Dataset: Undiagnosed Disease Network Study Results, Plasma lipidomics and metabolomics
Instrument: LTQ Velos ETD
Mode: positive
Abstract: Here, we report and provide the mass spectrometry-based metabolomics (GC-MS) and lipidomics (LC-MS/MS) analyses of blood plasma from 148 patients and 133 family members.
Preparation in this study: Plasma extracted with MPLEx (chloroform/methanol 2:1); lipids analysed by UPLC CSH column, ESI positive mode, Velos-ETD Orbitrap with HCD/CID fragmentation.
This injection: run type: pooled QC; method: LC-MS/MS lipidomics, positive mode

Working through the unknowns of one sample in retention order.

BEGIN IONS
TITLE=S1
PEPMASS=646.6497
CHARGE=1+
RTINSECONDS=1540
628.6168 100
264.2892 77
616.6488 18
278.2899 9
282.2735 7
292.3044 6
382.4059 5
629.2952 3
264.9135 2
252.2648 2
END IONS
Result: Ion C43H84NO2+, likely [M+H-H2O]+ of C43H85NO3; structure open. Class: Sphingolipids. A better scan would help confirm this.
Assigned peaks: 628.6168: C43H80O2+•

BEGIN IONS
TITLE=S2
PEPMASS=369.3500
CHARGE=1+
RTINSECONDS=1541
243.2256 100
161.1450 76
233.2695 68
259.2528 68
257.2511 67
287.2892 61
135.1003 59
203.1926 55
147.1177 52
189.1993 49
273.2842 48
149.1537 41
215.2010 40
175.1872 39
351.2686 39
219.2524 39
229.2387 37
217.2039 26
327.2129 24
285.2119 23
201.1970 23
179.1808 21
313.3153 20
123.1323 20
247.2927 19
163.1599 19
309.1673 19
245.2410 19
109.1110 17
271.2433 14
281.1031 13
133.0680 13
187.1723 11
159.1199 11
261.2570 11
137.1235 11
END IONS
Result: Ion formula C27H45+; adduct and structure open. A better scan would help confirm this. Some main peaks are unassigned, so the spectrum may be mixed.

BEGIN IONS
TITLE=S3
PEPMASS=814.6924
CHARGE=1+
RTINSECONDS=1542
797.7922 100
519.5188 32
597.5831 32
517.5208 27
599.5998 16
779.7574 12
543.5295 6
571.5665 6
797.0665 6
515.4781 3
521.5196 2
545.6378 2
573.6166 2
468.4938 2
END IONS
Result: Ion formula C51H92NO6+; adduct and structure open. A better scan would help confirm this. Some main peaks are unassigned, so the spectrum may be mixed.

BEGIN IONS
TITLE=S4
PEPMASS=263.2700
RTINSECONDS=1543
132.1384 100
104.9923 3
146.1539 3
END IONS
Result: Ion formula probably C14H35N2O2+.
Assigned peaks: 132.1384: C7H18NO+ (loss of C7H17NO)

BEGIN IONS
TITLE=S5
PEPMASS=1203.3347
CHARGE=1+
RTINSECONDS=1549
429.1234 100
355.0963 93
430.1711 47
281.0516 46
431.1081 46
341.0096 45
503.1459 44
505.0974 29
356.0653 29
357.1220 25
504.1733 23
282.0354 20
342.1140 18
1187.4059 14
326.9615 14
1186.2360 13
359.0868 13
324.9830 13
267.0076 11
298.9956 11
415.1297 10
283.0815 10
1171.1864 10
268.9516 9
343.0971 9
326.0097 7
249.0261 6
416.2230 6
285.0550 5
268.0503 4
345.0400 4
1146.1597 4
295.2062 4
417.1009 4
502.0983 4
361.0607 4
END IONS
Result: Reads as siloxane background ion. A better scan would help confirm this.

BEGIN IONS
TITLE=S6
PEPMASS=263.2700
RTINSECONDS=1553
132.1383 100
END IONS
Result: Ion formula probably C14H35N2O2+.
Assigned peaks: 132.1383: C7H18NO+ (loss of C7H17NO)

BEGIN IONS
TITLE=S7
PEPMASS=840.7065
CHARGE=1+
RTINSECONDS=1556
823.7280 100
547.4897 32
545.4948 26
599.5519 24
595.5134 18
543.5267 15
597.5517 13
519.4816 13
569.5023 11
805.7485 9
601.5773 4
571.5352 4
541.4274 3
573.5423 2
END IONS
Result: Ion formula probably C53H94NO6+.

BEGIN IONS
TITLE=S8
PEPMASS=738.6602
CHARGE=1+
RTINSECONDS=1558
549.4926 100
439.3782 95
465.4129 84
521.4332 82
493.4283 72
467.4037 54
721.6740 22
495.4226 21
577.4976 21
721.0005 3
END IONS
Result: Ion formula C45H88NO6+; adduct and structure open.
